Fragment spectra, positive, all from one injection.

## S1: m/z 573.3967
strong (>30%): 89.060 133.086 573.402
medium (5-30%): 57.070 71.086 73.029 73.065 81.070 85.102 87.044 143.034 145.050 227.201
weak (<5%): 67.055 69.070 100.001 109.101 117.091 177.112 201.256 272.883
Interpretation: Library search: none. Candidate ion formulas, none certain: C29H58NaO9+ (score 0.26, explains 91%). Fragments with one fitting formula: 89.060 C4H9O2+, 73.029 C3H5O2+, 57.070 C4H9+. Eluted at 7.4 min.

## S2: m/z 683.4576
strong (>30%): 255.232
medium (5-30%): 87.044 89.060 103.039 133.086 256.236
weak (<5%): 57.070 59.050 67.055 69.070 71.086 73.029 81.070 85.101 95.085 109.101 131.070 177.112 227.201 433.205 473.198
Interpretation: Tentative composition C34H67O13+. Eluted at 7.4 min.

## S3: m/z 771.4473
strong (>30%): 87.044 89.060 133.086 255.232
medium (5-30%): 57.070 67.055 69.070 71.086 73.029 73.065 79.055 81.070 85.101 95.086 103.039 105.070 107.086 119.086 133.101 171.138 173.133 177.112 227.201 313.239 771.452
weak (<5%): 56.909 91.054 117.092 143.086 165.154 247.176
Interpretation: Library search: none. No confident formula. Fragments with one fitting formula: 89.060 C4H9O2+, 87.044 C4H7O2+, 57.070 C4H9+. Eluted at 7.4 min.

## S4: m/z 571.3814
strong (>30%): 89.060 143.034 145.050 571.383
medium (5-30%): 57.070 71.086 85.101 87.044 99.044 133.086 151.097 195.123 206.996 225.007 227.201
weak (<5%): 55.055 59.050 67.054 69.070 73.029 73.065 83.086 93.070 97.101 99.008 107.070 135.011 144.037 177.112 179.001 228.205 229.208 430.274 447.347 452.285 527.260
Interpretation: Tentative composition C29H56NaO9+. This ion alone may not settle the call. Eluted at 7.4 min.

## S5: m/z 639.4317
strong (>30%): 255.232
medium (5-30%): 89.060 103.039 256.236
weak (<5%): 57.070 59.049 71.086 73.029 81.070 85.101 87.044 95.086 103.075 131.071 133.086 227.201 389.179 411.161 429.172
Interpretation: Tentative composition C32H63O12+. Eluted at 7.5 min.
Structure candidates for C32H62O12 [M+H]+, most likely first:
- CCCCCCCCCCCCCC(=O)OCCOCCOCCOCCOCCOCCOCCOCCOCC(=O)O (in silico), p=0.15
- something else, p=0.85

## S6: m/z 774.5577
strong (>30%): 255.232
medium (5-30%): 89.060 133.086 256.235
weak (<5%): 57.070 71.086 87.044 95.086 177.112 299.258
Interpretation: [M+NH4]+ of C38H76O14; probably CCCCCCCCCCCCCC(=O)OCCOCCOCCOCCOCCOCCOCCOCCOCCOCCOCCOCCO or a near isomer. Eluted at 7.4 min.
Structure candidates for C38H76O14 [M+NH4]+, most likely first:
- CCCCCCCCCCCCCC(=O)OCCOCCOCCOCCOCCOCCOCCOCCOCCOCCOCCOCCO, p=0.71
- something else, p=0.29

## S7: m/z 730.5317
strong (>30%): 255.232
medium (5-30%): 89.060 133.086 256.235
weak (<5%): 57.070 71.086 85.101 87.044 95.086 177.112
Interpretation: [M+NH4]+ of C36H72O13; probably CCCCCCCCCCCCCC(=O)OCCOCCOCCOCCOCCOCCOCCOCCOCCOCCOCCO or a near isomer. Class: Fatty Acyls. Eluted at 7.4 min.
Structure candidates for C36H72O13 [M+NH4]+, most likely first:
- CCCCCCCCCCCCCC(=O)OCCOCCOCCOCCOCCOCCOCCOCCOCCOCCOCCO, p=0.74
- something else, p=0.26

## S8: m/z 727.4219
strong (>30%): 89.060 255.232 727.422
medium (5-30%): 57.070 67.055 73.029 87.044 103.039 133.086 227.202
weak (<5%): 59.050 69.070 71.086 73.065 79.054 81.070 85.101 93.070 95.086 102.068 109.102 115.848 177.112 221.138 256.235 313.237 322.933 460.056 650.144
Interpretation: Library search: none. Candidate ion formulas, none certain: C33H63N2O15+ (score 0.15, explains 97%). Fragments with one fitting formula: 103.039 C4H7O3+, 89.060 C4H9O2+, 87.044 C4H7O2+. Eluted at 7.4 min.

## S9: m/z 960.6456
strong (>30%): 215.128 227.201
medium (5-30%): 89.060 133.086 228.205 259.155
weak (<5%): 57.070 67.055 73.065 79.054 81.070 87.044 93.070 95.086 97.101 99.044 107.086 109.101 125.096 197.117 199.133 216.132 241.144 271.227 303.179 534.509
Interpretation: Tentative composition C47H94NO18+. Eluted at 7.4 min.
Structure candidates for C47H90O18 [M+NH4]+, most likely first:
- CCCCCCCCCCCC(=O)OCCOCCOCCOCCOCCOCCOCCOCCOCCOCCOCCOCCOCCOC(=O)CCCCCCCC(=O)O (in silico), p=0.14
- something else, p=0.86

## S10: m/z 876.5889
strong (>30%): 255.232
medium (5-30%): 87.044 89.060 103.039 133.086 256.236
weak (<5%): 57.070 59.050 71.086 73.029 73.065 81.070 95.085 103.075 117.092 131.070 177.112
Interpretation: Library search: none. No confident formula. Fragments with one fitting formula: 103.039 C4H7O3+, 89.060 C4H9O2+, 87.044 C4H7O2+. Eluted at 7.4 min.

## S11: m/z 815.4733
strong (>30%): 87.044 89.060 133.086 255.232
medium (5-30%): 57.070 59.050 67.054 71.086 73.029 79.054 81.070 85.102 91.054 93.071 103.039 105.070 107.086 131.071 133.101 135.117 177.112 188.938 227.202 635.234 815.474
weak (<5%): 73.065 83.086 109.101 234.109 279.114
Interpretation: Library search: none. No confident formula. Fragments with one fitting formula: 103.039 C4H7O3+, 89.060 C4H9O2+, 87.044 C4H7O2+. Eluted at 7.4 min.

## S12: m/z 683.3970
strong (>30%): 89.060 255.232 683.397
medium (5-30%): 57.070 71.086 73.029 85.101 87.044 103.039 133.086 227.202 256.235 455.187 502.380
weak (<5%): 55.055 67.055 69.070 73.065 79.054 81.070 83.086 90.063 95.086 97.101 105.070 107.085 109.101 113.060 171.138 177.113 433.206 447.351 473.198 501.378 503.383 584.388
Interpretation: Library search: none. Candidate ion formulas, none certain: C36H59O12+ (score 0.13, explains 90%). Fragments with one fitting formula: 103.039 C4H7O3+, 89.060 C4H9O2+, 87.044 C4H7O2+. Eluted at 7.5 min.

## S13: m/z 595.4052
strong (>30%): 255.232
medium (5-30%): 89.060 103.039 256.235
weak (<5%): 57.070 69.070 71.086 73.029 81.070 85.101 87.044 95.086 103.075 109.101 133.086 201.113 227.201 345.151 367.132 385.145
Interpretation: Tentative composition C30H59O11+. This ion alone may not settle the call. Eluted at 7.5 min.

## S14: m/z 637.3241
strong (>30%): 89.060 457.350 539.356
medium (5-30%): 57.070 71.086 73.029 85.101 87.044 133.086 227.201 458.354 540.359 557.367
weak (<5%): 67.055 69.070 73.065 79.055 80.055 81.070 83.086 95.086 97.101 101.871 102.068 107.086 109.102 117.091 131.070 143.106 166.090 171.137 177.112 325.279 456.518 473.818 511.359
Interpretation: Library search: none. No confident formula. Fragments with one fitting formula: 89.060 C4H9O2+, 87.044 C4H7O2+, 57.070 C4H9+. Eluted at 7.4 min.

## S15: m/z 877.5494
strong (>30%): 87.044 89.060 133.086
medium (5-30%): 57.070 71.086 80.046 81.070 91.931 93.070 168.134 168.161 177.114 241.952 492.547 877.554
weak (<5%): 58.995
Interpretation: Tentative composition C43H82NaO16+. This ion alone may not settle the call. Eluted at 7.5 min.

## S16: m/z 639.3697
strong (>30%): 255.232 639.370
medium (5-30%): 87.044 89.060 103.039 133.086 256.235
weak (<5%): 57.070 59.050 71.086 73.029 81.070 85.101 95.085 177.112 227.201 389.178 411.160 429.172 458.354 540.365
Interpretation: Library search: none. Candidate ion formulas, none certain: C29H55N2O13+ (score 0.13, explains 91%). Fragments with one fitting formula: 103.039 C4H7O3+, 89.060 C4H9O2+, 87.044 C4H7O2+. Eluted at 7.5 min.

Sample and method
Sample origin: Homo sapiens
Acquired on: Q Exactive
Study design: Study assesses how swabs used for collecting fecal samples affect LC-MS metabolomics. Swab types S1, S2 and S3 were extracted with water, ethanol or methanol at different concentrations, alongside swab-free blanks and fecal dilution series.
Extract: 100% water
Method: C18 RP-UHPLC Q Exactive positive
Swab type: S1
Material: feces
Title: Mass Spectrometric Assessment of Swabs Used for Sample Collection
Keywords: Swab, metabolomics, GNPS, feces
Repository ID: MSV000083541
